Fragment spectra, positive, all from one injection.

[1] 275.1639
67.0544 9 C5H7+
69.0336 16 C4H5O+
69.0700 9 C5H9+
79.0542 11 C6H7+
81.0699 13 C6H9+
83.0128 12 C4H3O2+
93.0699 20 C7H9+
107.0855 14 C8H11+
109.0285 8 C6H5O2+
125.0233 100 C6H5O3+
135.1167 35 C10H15+
137.0596 13 C8H9O2+
141.0546 19 C7H9O3+
153.0546 20 C8H9O3+
165.0546 45 C9H9O3+
191.1427 8 C13H19O+
207.1015 19 C12H15O3+
275.1640 51 C17H23O3+ (precursor)
Best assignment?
C17H23O3+; most likely C17H22O3 as [M+H]+. No structure assigned.
Structure candidates for C17H22O3 [M+H]+, most likely first: Cc1c(O)cc(C2C(C)C=CC3CCCCC32)oc1=O: 0.24 | CC=CC=CCCCCC=Cc1cc(O)c(C)c(=O)o1: 0.19 | other: 0.57

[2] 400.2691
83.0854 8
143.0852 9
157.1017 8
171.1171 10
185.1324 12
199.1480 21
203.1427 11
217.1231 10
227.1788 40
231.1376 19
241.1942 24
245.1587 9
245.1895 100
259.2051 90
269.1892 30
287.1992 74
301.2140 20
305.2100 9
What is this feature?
C21H38NO6+; most likely C21H34O6 as [M+NH4]+. No structure assigned.

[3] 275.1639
67.0543 11 C5H7+
69.0336 22 C4H5O+
69.0699 9 C5H9+
79.0543 12 C6H7+
81.0698 16 C6H9+
83.0127 16 C4H3O2+
93.0698 22 C7H9+
95.0855 12 C7H11+
107.0857 17 C8H11+
109.0283 12 C6H5O2+
125.0233 100 C6H5O3+
135.1166 30 C10H15+
137.0597 16 C8H9O2+
141.0545 18 C7H9O3+
153.0546 22 C8H9O3+
165.0546 42 C9H9O3+
207.1013 18 C12H15O3+
275.1638 41 C17H23O3+ (precursor)
Which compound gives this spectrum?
C17H23O3+; most likely C17H22O3 as [M+H]+. No structure assigned.
Structure candidates for C17H22O3 [M+H]+, most likely first: Cc1c(O)cc(C2C(C)C=CC3CCCCC32)oc1=O: 0.24 | CC=CC=CCCCCC=Cc1cc(O)c(C)c(=O)o1: 0.19 | other: 0.57

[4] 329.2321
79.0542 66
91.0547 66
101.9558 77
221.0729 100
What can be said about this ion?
The ion is C18H33O5+. A better scan would help confirm this. Some main peaks are unassigned, so the spectrum may be mixed.

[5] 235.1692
69.0701 29 C5H9+
79.0542 25 C6H7+
91.0542 32 C7H7+
93.0698 22 C7H9+
95.0857 33 C7H11+
105.0691 22 C8H9+
107.0853 63 C8H11+
119.0853 23 C9H11+
133.1011 20 C10H13+
135.0805 67 C9H11O+
161.0596 24
161.0962 26 C11H13O+
177.0540 25
189.0909 94
191.0697 21
192.0775 27
205.0485 30
220.0727 100
Identity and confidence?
The ion is C15H23O2+.

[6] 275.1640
81.0699 2 C6H9+
93.0700 2 C7H9+
107.0854 2 C8H11+
125.0233 28 C6H5O3+
135.1167 12 C10H15+
141.0545 8 C7H9O3+
149.1327 3 C11H17+
153.0545 5 C8H9O3+
165.0546 10 C9H9O3+
173.1326 2 C13H17+
179.0704 2 C10H11O3+
181.0855 3 C10H13O3+
191.1431 3 C13H19O+
193.0859 2 C11H13O3+
207.1013 5 C12H15O3+
219.1375 5 C14H19O2+
221.1165 2 C13H17O3+
275.1639 100 C17H23O3+ (precursor)
What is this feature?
C17H23O3+; most likely C17H22O3 as [M+H]+. No structure assigned.
Structure candidates for C17H22O3 [M+H]+, most likely first: Cc1c(O)cc(C2C(C)C=CC3CCCCC32)oc1=O: 0.24 | CC=CC=CCCCCC=Cc1cc(O)c(C)c(=O)o1: 0.19 | other: 0.57

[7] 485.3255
67.0541 100 C5H7+
79.0545 79 C6H7+
105.0697 97 C8H9+
107.0856 100 C8H11+
123.0804 82 C8H11O+
133.1008 100 C10H13+
What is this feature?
Tentative composition C30H45O5+.

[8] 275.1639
67.0543 5 C5H7+
69.0335 7 C4H5O+
79.0542 5 C6H7+
81.0699 7 C6H9+
83.0127 7 C4H3O2+
93.0700 8 C7H9+
107.0854 7 C8H11+
125.0232 100 C6H5O3+
135.1166 11 C10H15+
137.0593 5 C8H9O2+
141.0544 6 C7H9O3+
149.1323 4 C11H17+
153.0544 10 C8H9O3+
165.0546 12 C9H9O3+
167.0704 4
207.1013 5 C12H15O3+
233.1169 10 C14H17O3+
275.1640 26 C17H23O3+ (precursor)
Identity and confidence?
C17H23O3+; most likely C17H22O3 as [M+H]+. No structure assigned.
Structure candidates for C17H22O3 [M+H]+, most likely first: Cc1c(O)cc(C2C(C)C=CC3CCCCC32)oc1=O: 0.24 | CC=CC=CCCCCC=Cc1cc(O)c(C)c(=O)o1: 0.19 | other: 0.57

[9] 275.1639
81.0699 2
83.0128 2 C4H3O2+
93.0697 2
107.0856 2
125.0233 53 C6H5O3+
135.1167 6 C10H15+
141.0545 4 C7H9O3+
149.1323 2 C11H17+
153.0541 3 C8H9O3+
165.0548 4 C9H9O3+
167.0697 2
191.1432 2
207.1019 2 C12H15O3+
215.1064 1
219.1015 2
219.1381 2
233.1170 22 C14H17O3+
275.1639 100 C17H23O3+ (precursor)
Best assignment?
[M+H]+ of C17H22O3; a weak lead is Cc1c(O)cc(C2C(C)C=CC3CCCCC32)oc1=O or something close to it.
Structure candidates for C17H22O3 [M+H]+, most likely first: Cc1c(O)cc(C2C(C)C=CC3CCCCC32)oc1=O: 0.26 | CC=CC=CCCCCC=Cc1cc(O)c(C)c(=O)o1: 0.10 | other: 0.64

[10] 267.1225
55.0548 12 C4H7+
91.0542 16 C7H7+
133.0646 16 C9H9O+
135.0797 13 C9H11O+
149.0600 13 C9H9O2+
161.0963 14 C11H13O+
165.0549 13 C9H9O3+
174.0674 16 C11H10O2+•
176.0827 18 C11H12O2+•
177.0549 40 C10H9O3+
189.0544 15 C11H9O3+
189.0913 65 C12H13O2+
191.1058 13 C12H15O2+
192.0784 45 C11H12O3+•
205.0501 15 C11H9O4+
220.0736 100 C12H12O4+•
221.0872 12
235.0970 15 C13H15O4+
What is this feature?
C14H19O5+; most likely C14H18O5 as [M+H]+. No structure assigned. A better scan would help confirm this.

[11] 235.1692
69.0701 5 C5H9+
93.0698 4 C7H9+
95.0857 4 C7H11+
97.1010 5 C7H13+
107.0858 10 C8H11+
123.1169 11 C9H15+
139.0756 11 C8H11O2+
149.1319 6 C11H17+
153.0904 11 C9H13O2+
165.0914 5 C10H13O2+
179.1072 4 C11H15O2+
189.0910 11
189.1642 17 C14H21+
191.1066 18 C12H15O2+
207.1012 21
217.1591 17 C15H21O+
220.0726 21
235.1693 100 C15H23O2+ (precursor)
What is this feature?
The ion is C15H23O2+.

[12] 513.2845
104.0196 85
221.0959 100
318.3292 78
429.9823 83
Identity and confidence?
Tentative composition C30H41O7+. Some main peaks are unassigned, so the spectrum may be mixed.

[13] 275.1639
81.0698 3 C6H9+
83.0128 3 C4H3O2+
93.0698 5 C7H9+
95.0856 4 C7H11+
107.0856 4 C8H11+
125.0233 61 C6H5O3+
135.1167 15 C10H15+
137.0596 3 C8H9O2+
141.0546 10 C7H9O3+
149.1322 5 C11H17+
153.0545 8 C8H9O3+
165.0545 15 C9H9O3+
181.0860 3 C10H13O3+
191.1431 4 C13H19O+
193.0855 4 C11H13O3+
207.1016 7 C12H15O3+
219.1373 5 C14H19O2+
275.1639 100 C17H23O3+ (precursor)
Annotation?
C17H23O3+; most likely C17H22O3 as [M+H]+. No structure assigned.
Structure candidates for C17H22O3 [M+H]+, most likely first: Cc1c(O)cc(C2C(C)C=CC3CCCCC32)oc1=O: 0.24 | CC=CC=CCCCCC=Cc1cc(O)c(C)c(=O)o1: 0.19 | other: 0.57

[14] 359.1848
107.0492 10 C7H7O+
133.0648 22 C9H9O+
137.0597 100 C8H9O2+
145.1009 5 C11H13+
147.1163 5 C11H15+
151.0754 6 C9H11O2+
157.1005 3
167.0701 28 C9H11O3+
173.0957 13 C12H13O+
175.1116 34 C12H15O+
177.1271 3
205.1220 15 C13H17O2+
207.0644 4
207.1376 4
208.0678 3
What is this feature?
C21H27O5+; most likely C21H26O5 as [M+H]+. No structure assigned.
Structure candidates for C21H26O5 [M+H]+, most likely first: COc1cc(CC(C)C(C)Cc2cc(OC)c3c(c2)OCO3)ccc1O (in silico): 0.11 | other: 0.89

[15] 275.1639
81.0698 2 C6H9+
93.0699 3 C7H9+
95.0857 2 C7H11+
107.0857 3 C8H11+
125.0233 32 C6H5O3+
135.1167 14 C10H15+
141.0545 8 C7H9O3+
149.1324 3 C11H17+
153.0544 7 C8H9O3+
165.0546 10 C9H9O3+
179.0701 2 C10H11O3+
181.0860 3 C10H13O3+
191.1426 4 C13H19O+
193.0859 4 C11H13O3+
207.1016 6 C12H15O3+
219.1376 5 C14H19O2+
221.1169 2 C13H17O3+
275.1640 100 C17H23O3+ (precursor)
What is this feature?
C17H23O3+; most likely C17H22O3 as [M+H]+. No structure assigned.
Structure candidates for C17H22O3 [M+H]+, most likely first: Cc1c(O)cc(C2C(C)C=CC3CCCCC32)oc1=O: 0.24 | CC=CC=CCCCCC=Cc1cc(O)c(C)c(=O)o1: 0.19 | other: 0.57

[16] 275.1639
83.0128 3 C4H3O2+
93.0697 2 C7H9+
125.0233 30 C6H5O3+
135.1170 5 C10H15+
141.0547 3 C7H9O3+
149.1322 1 C11H17+
153.0549 3 C8H9O3+
165.0544 4 C9H9O3+
167.0703 1
179.0704 1
191.1422 2 C13H19O+
193.0858 1 C11H13O3+
207.1021 3 C12H15O3+
215.1059 1 C14H15O2+
219.1013 2 C13H15O3+
219.1369 2
233.1170 22 C14H17O3+
275.1639 100 C17H23O3+ (precursor)
Which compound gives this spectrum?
[M+H]+ of C17H22O3; a weak lead is Cc1c(O)cc(C2C(C)C=CC3CCCCC32)oc1=O or something close to it.
Structure candidates for C17H22O3 [M+H]+, most likely first: Cc1c(O)cc(C2C(C)C=CC3CCCCC32)oc1=O: 0.26 | CC=CC=CCCCCC=Cc1cc(O)c(C)c(=O)o1: 0.10 | other: 0.64

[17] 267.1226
105.0702 13 C8H9+
125.8640 11
129.0696 10 C10H9+
133.0645 14 C9H9O+
139.0954 10
157.0646 12 C11H9O+
161.0954 18 C11H13O+
174.0676 20 C11H10O2+•
177.0544 21 C10H9O3+
189.0547 12 C11H9O3+
189.0909 65 C12H13O2+
192.0788 19 C11H12O3+•
205.0495 23 C11H9O4+
207.1019 37 C12H15O3+
219.0661 13 C12H11O4+
220.0726 100 C12H12O4+•
235.0953 16
What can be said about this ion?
C14H19O5+; most likely C14H18O5 as [M+H]+. No structure assigned.

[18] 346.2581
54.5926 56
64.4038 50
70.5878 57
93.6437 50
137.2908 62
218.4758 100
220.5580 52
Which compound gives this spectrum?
The ion is C18H36NO5+. This ion alone may not settle the call. Some main peaks are unassigned, so the spectrum may be mixed.

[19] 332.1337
69.0339 23 C4H5O+
85.0283 100 C4H5O2+
97.0288 28 C5H5O2+
164.0551 17 C5H10NO5+
181.8675 16
221.0635 24
229.8094 16
Identity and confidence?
Tentative composition C14H22NO8+.
Structure candidates for C14H18O8 [M+NH4]+, most likely first: COC(=O)c1ccc(OC2OC(CO)C(O)C(O)C2O)cc1: 0.30 | COC(=O)c1ccccc1OC1OC(CO)C(O)C(O)C1O: 0.09 | O=C(O)Cc1ccc(OC2OC(CO)C(O)C(O)C2O)cc1: 0.03 | CC(=O)Oc1ccc(OC2OC(CO)C(O)C(O)C2O)cc1: 0.03 | other: 0.55

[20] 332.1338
52.0749 13
57.0644 13
67.0017 13 H3O4+
85.0283 100 C4H5O2+
97.0282 14 C5H5O2+
127.0389 16 C6H7O3+
135.0440 21 C8H7O2+
158.8746 15
218.8211 13
221.0736 14
Annotation?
[M+NH4]+ of C14H18O8; a weak lead is Mandelic acid O-Glucopyranoside, O=C(O)C(OC1OC(CO)C(O)C(O)C1O)c1ccccc1 or something close to it. Class: Organooxygen compounds.
Structure candidates for C14H18O8 [M+NH4]+, most likely first: Mandelic acid O-Glucopyranoside, O=C(O)C(OC1OC(CO)C(O)C(O)C1O)c1ccccc1: 0.50 | O=C(O)Cc1ccc(OC2OC(CO)C(O)C(O)C2O)cc1: 0.06 | 2-Hydroxyphenylacetic acid O-b-glucoside, O=C(O)Cc1ccccc1OC1OC(CO)C(O)C(O)C1O: 0.05 | other: 0.39

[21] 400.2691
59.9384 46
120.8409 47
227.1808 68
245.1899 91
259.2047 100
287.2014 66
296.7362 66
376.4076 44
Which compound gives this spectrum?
The ion is C21H38NO6+. A better scan would help confirm this. Some main peaks are unassigned, so the spectrum may be mixed.

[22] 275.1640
81.0699 3 C6H9+
83.0127 2 C4H3O2+
93.0699 3 C7H9+
107.0855 3 C8H11+
125.0233 38 C6H5O3+
135.1167 18 C10H15+
141.0545 11 C7H9O3+
149.1324 4 C11H17+
153.0545 8 C8H9O3+
165.0546 13 C9H9O3+
179.0702 3 C10H11O3+
181.0859 3 C10H13O3+
191.1428 4 C13H19O+
193.0858 4 C11H13O3+
207.1015 6 C12H15O3+
219.1378 6 C14H19O2+
221.1172 2 C13H17O3+
275.1640 100 C17H23O3+ (precursor)
What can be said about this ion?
C17H23O3+; most likely C17H22O3 as [M+H]+. No structure assigned.
Structure candidates for C17H22O3 [M+H]+, most likely first: Cc1c(O)cc(C2C(C)C=CC3CCCCC32)oc1=O: 0.24 | CC=CC=CCCCCC=Cc1cc(O)c(C)c(=O)o1: 0.19 | other: 0.57

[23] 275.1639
55.0545 21 C4H7+
67.0544 39 C5H7+
69.0336 100 C4H5O+
69.0700 23 C5H9+
79.0543 50 C6H7+
81.0699 53 C6H9+
83.0128 71 C4H3O2+
91.0543 26 C7H7+
93.0699 52 C7H9+
95.0856 20 C7H11+
107.0855 25 C8H11+
109.0284 36 C6H5O2+
109.0648 33 C7H9O+
125.0233 99 C6H5O3+
137.0597 36 C8H9O2+
153.0545 29 C8H9O3+
165.0546 36 C9H9O3+
166.0624 24 C9H10O3+•
Which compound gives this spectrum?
C17H23O3+; most likely C17H22O3 as [M+H]+. No structure assigned.
Structure candidates for C17H22O3 [M+H]+, most likely first: Cc1c(O)cc(C2C(C)C=CC3CCCCC32)oc1=O: 0.24 | CC=CC=CCCCCC=Cc1cc(O)c(C)c(=O)o1: 0.19 | other: 0.57

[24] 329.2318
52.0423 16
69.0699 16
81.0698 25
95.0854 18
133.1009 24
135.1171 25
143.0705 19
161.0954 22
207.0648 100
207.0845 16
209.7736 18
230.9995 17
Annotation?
The ion is C18H33O5+. A better scan would help confirm this.

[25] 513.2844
67.0543 24 C5H7+
69.0335 100 C4H5O+
79.0544 28 C6H7+
81.0700 25 C6H9+
91.0541 35 C7H7+
93.0698 30 C7H9+
95.0854 28 C7H11+
105.0697 88 C8H9+
107.0857 25 C8H11+
109.0650 53 C7H9O+
119.0852 34 C9H11+
121.0646 22 C8H9O+
131.0855 26 C10H11+
133.1009 34 C10H13+
157.0997 32
168.0927 21 C13H12+•
169.1008 27 C13H13+
221.0871 21
Best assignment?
Tentative composition C30H41O7+.
